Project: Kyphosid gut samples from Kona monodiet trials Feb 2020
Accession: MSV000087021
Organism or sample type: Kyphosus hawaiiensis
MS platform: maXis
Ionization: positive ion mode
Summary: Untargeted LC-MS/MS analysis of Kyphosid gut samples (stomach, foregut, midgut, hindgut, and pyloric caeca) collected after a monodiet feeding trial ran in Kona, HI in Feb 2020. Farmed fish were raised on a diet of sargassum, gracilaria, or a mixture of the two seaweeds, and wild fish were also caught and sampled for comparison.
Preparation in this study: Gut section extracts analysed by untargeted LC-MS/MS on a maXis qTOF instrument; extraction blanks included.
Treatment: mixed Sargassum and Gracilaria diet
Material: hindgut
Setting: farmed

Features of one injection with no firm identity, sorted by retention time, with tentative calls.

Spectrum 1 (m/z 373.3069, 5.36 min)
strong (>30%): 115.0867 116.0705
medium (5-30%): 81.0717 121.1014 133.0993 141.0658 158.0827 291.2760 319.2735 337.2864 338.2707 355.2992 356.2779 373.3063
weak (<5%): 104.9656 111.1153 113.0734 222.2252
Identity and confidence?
Formula candidates: C20H41N2O4+, score 0.95. If right, neutral C20H40N2O4, [M+H]+. Assuming C20H41N2O4+: main product ions: 356.2779 C20H38NO4+, 319.2735 C20H35N2O+, 141.0658 C6H9N2O2+, 121.1014 C9H13+, 116.0705 C5H10NO2+, 115.0867 C5H11N2O+. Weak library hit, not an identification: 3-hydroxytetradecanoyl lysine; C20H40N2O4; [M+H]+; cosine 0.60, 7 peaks.

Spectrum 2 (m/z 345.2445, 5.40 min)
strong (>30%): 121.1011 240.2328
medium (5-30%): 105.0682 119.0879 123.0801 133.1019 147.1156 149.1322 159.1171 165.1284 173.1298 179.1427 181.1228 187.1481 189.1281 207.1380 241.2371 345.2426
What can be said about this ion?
The ion is C22H33O3+. A better scan would help confirm this.
Fragment ions: 121.1011 C9H13+ | 123.0801 C8H11O+ | 133.1019 C10H13+ | 149.1322 C11H17+ | 159.1171 C12H15+ | 179.1427 C12H19O+ | 181.1228 C11H17O2+ | 187.1481 C14H19+ | 189.1281 C13H17O+ | 207.1380 C13H19O2+ | 345.2426 C22H33O3+ (precursor)

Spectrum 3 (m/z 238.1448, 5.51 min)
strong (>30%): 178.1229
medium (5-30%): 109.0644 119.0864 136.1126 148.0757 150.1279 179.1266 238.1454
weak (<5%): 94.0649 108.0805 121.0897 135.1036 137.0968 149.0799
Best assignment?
Likely formula C13H19NO3 ([M+H]+, ion C13H20NO3+).
Fragment ions: 109.0644 C7H9O+ | 136.1126 C9H14N+ | 137.0968 C9H13O+ | 148.0757 C9H10NO+ | 150.1279 C10H16N+ | 178.1229 C11H16NO+ | 238.1454 C13H20NO3+ (precursor)

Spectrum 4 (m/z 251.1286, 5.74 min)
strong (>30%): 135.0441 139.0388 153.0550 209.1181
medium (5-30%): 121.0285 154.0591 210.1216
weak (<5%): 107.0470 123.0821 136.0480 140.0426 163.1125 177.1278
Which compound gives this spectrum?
Best ion formula, uncertain: C14H19O4+. This spectrum alone may not be enough to confirm it.
Fragment ions: 121.0285 C7H5O2+ | 135.0441 C8H7O2+ | 139.0388 C7H7O3+ | 153.0550 C8H9O3+

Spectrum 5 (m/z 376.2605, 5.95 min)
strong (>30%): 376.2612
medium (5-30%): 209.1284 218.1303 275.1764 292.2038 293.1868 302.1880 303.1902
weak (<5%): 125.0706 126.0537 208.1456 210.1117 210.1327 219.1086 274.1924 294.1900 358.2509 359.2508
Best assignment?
[M+H]+ of C21H33N3O3, probably CC(C)(C)C(=O)Nc1cc(NC(=O)C(C)(C)C)cc(NC(=O)C(C)(C)C)c1. Likely class: Benzene and substituted derivatives.
Fragment ions: 125.0706 C6H9N2O+ | 208.1456 C13H20O2+• | 209.1284 C11H17N2O2+ | 210.1117 C11H16NO3+ | 218.1303 C14H18O2+• | 275.1764 C16H23N2O2+ (piece *c1cc(NC(=O)C(C)(C)C)cc(NC(=O)C(C)(C)C)c1) | 292.2038 C18H28O3+• | 293.1868 C16H25N2O3+ | 302.1880 C19H26O3+• | 376.2612 C21H34N3O3+ (precursor)
Structure candidates for C21H33N3O3 [M+H]+, most likely first: CC(C)(C)C(=O)Nc1cc(NC(=O)C(C)(C)C)cc(NC(=O)C(C)(C)C)c1, p=0.71 | none of these, p=0.29

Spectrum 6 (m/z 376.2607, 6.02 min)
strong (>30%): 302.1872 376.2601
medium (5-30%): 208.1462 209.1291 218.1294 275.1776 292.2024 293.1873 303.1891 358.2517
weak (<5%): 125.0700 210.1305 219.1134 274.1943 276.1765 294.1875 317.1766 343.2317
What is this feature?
[M+H]+ of C21H33N3O3, probably CC(C)(C)C(=O)Nc1cc(NC(=O)C(C)(C)C)cc(NC(=O)C(C)(C)C)c1. Likely class: Benzene and substituted derivatives.
Fragment ions: 125.0700 C6H9N2O+ | 208.1462 C13H20O2+• | 209.1291 C11H17N2O2+ | 218.1294 C12H16N3O+ | 219.1134 C12H15N2O2+ | 292.2024 C16H26N3O2+ (piece *Nc1cc(NC(=O)C(C)(C)C)cc(NC(=O)C(C)(C)C)c1) | 293.1873 C19H23N3+• | 376.2601 C21H34N3O3+ (precursor)
Structure candidates for C21H33N3O3 [M+H]+, most likely first: CC(C)(C)C(=O)Nc1cc(NC(=O)C(C)(C)C)cc(NC(=O)C(C)(C)C)c1, p=0.70 | none of these, p=0.30

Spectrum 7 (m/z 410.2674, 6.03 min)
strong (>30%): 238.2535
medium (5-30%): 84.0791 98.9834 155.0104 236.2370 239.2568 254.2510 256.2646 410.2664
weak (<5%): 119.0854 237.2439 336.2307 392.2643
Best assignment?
Likely the lipid LPE O-14:1 (C19H40NO6P, [M+H]+).
Fragment ions: 98.9834 H4O4P+ | 119.0854 C9H11+ | 155.0104 C3H8O5P+ | 236.2370 C16H30N+ | 238.2535 C16H32N+ | 336.2307 C16H35NO4P+ | 410.2664 C19H41NO6P+ (precursor)

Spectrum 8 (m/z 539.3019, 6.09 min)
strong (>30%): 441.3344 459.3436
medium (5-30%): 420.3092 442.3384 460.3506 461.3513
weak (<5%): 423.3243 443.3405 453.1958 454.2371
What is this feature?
Likely formula C27H48O7S ([M+Na]+, ion C27H48NaO7S+). Likely class: Steroids and steroid derivatives.
Fragment ions: 423.3243 C24H48NaO2S+ | 441.3344 C27H46NaO3+ | 459.3436 C27H48NaO4+

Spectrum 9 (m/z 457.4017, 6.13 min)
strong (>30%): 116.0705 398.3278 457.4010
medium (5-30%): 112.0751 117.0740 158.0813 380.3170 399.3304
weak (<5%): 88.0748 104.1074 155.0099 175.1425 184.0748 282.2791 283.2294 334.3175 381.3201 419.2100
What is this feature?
Mass differences fit C3H9N to 398.3278. Formula candidates: C26H53N2O4+, score 0.82. If right, neutral C26H52N2O4, [M+H]+. Assuming C26H53N2O4+: assigned ions: 398.3278 C23H44NO4+, 380.3170 C23H42NO3+, 282.2791 C18H36NO+, 158.0813 C7H12NO3+, 116.0705 C5H10NO2+, 112.0751 C6H10NO+, 104.1074 C5H14NO+, 88.0748 C4H10NO+. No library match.

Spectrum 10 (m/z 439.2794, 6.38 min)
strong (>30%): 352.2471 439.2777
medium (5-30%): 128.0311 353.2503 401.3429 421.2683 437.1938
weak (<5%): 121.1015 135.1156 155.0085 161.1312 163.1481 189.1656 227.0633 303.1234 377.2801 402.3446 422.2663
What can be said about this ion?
Best ion formula, uncertain: C21H40N2NaO6+.
Fragment ions: 121.1015 C9H13+ | 128.0311 C3H7NNaO3+ | 155.0085 C5H3N2O4+ | 163.1481 C12H19+ | 227.0633 C7H12N2NaO5+ | 421.2683 C21H38N2NaO5+ | 439.2777 C21H40N2NaO6+ (precursor)

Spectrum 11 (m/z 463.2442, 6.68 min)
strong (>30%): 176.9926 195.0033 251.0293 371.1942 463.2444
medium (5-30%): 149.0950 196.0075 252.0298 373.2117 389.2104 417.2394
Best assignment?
Tentatively the lipid LPG O-14:1 (C20H41O8P, [M+Na]+).
Fragment ions: 149.0950 C10H13O+ | 176.9926 C3H7NaO5P+ | 195.0033 C3H9NaO6P+ | 251.0293 C6H13NaO7P+ | 371.1942 C17H33NaO5P+ | 463.2444 C20H41NaO8P+ (precursor)

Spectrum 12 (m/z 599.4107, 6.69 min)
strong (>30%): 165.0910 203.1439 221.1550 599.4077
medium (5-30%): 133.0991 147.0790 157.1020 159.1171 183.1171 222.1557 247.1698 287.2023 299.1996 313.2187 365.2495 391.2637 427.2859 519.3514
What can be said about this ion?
The ion is C40H55O4+. A better scan would help confirm this.

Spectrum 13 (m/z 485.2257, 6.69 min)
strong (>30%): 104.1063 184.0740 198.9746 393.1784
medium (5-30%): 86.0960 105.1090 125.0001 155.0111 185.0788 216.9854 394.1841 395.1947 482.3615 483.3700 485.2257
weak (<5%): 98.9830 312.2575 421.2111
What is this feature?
Fragments with one fitting formula: 104.1063 C5H14NO+, 86.0960 C5H12N+. No confident formula. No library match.

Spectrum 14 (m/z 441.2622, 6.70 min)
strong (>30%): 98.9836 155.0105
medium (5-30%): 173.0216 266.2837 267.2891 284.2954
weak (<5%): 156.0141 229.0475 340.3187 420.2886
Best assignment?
Tentatively the lipid LPG O-14:1 (C20H41O8P, [M+H]+).
Fragment ions: 98.9836 H4O4P+ | 155.0105 C3H8O5P+ | 173.0216 C3H10O6P+ | 229.0475 C6H14O7P+

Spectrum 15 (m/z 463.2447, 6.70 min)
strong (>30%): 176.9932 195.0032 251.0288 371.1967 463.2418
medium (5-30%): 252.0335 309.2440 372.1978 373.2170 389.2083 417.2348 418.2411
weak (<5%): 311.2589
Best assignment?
Tentatively the lipid LPG O-14:1 (C20H41O8P, [M+Na]+).
Fragment ions: 176.9932 C3H7NaO5P+ | 195.0032 C3H9NaO6P+ | 251.0288 C6H13NaO7P+ | 311.2589 C19H35O3+ | 389.2083 C19H34O6P+ | 463.2418 C20H41NaO8P+ (precursor)

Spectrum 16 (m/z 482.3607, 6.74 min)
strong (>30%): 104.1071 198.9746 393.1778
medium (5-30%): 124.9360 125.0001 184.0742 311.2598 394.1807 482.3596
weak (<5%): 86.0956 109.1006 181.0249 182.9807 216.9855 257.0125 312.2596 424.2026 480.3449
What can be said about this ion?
The ion is C24H53NO6P+. A better scan would help confirm this. Much of the strong signal is not assigned to this ion.

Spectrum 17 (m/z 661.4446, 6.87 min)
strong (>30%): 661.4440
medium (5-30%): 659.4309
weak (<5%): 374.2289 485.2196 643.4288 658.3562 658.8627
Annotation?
Best ion formula, uncertain: C40H62NaO6+. A better scan would help confirm this.

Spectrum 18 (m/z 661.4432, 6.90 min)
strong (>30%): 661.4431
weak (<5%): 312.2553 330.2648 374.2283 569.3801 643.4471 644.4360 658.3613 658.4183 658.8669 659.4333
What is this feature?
Best ion formula, uncertain: C40H62NaO6+. A better scan would help confirm this.

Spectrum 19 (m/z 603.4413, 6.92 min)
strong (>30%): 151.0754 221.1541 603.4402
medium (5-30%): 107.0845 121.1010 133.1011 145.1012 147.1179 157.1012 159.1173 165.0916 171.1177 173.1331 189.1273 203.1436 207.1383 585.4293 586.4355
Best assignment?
Best ion formula, uncertain: C40H59O4+. Likely class: Prenol lipids.
Fragment ions: 107.0845 C8H11+ | 121.1010 C9H13+ | 133.1011 C10H13+ | 145.1012 C11H13+ | 151.0754 C9H11O2+ | 157.1012 C12H13+ | 159.1173 C12H15+ | 165.0916 C10H13O2+ | 173.1331 C13H17+ | 189.1273 C13H17O+ | 203.1436 C14H19O+ | 207.1383 C13H19O2+ | 221.1541 C14H21O2+ | 585.4293 C40H57O3+ | 586.4355 C40H58O3+• | 603.4402 C40H59O4+ (precursor)

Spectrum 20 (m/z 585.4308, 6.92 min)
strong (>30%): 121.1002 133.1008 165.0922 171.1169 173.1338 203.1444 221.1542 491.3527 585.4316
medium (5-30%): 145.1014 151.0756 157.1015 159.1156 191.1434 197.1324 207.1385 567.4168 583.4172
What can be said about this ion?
Likely formula C40H56O3 ([M+H]+, ion C40H57O3+). Likely class: Prenol lipids.
Fragment ions: 121.1002 C9H13+ | 133.1008 C10H13+ | 145.1014 C11H13+ | 151.0756 C9H11O2+ | 157.1015 C12H13+ | 171.1169 C13H15+ | 191.1434 C13H19O+ | 197.1324 C15H17+ | 207.1385 C13H19O2+ | 221.1542 C14H21O2+ | 491.3527 C33H47O3+ | 567.4168 C40H55O2+ | 585.4316 C40H57O3+ (precursor)
Structure candidates for C40H56O3 [M+H]+, most likely first: Antheraxanthin, CC(C=CC=C(C)C=CC1=C(C)CC(O)CC1(C)C)=CC=CC=C(C)C=CC=C(C)C=CC12OC1(C)CC(O)CC2(C)C, p=0.16 | capsanthin, CC(C=CC=C(C)C=CC(=O)C1(C)CC(O)CC1(C)C)=CC=CC=C(C)C=CC=C(C)C=CC1=C(C)CC(O)CC1(C)C, p=0.08 | none of these, p=0.76

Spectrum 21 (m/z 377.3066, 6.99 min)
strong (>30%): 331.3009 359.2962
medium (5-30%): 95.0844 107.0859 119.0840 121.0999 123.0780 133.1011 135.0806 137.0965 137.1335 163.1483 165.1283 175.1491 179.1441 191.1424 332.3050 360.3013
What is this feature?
Best ion formula, uncertain: C24H41O3+. A better scan would help confirm this.

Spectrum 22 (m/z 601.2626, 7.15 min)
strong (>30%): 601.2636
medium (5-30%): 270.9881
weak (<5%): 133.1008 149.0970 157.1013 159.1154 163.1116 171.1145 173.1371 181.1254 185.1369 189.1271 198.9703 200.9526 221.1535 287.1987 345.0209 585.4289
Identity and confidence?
Best ion formula, uncertain: C30H42NaO11+.
Fragment ions: 133.1008 C10H13+ | 157.1013 C12H13+ | 163.1116 C11H15O+ | 189.1271 C13H17O+ | 198.9703 CH4NaO10+ | 221.1535 C14H21O2+ | 287.1987 C17H28NaO2+ | 345.0209 C14H10NaO9+ | 601.2636 C30H42NaO11+ (precursor)
Structure candidates for C30H42O11 [M+Na]+, most likely first: C=C1C2CC(OC(C)=O)C3C4(C)C(OC(C)=O)CC(O)C(C)(C)C4C(OC(C)=O)C(OC(C)=O)C3(C2)C1OC(C)=O, p=0.08 | C=C1C2CC(OC(C)=O)C3C4(C)C(OC(C)=O)CC(OC(C)=O)C(C)(C)C4C(OC(C)=O)C(OC(C)=O)C3(C2)C1O, p=0.05 | C=C1C(OC(C)=O)CC(OC(C)=O)C(C)(C)C=CC(C)C(=O)C2(OC(C)=O)CC(C)C(OC(C)=O)C2C1OC(C)=O, p=0.03 | none of these, p=0.84

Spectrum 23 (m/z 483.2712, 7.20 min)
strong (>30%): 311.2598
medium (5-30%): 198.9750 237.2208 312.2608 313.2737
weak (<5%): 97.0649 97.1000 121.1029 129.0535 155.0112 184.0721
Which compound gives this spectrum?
The ion is C22H44O9P+. A better scan would help confirm this.

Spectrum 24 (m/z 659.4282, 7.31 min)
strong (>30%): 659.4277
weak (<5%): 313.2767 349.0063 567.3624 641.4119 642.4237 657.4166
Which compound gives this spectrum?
Best ion formula, uncertain: C40H60NaO6+. A better scan would help confirm this.

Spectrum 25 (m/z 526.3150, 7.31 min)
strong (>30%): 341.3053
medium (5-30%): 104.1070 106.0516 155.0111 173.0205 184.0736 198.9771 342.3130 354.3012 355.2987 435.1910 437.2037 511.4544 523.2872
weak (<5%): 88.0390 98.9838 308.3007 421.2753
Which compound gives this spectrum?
Tentatively the lipid LPS 18:0 (C24H48NO9P, [M+H]+).
Fragment ions: 104.1070 C5H14NO+ | 155.0111 C3H8O5P+ | 173.0205 C3H10O6P+ | 184.0736 C5H15NO4P+ | 341.3053 C21H41O3+ | 354.3012 C21H40NO3+
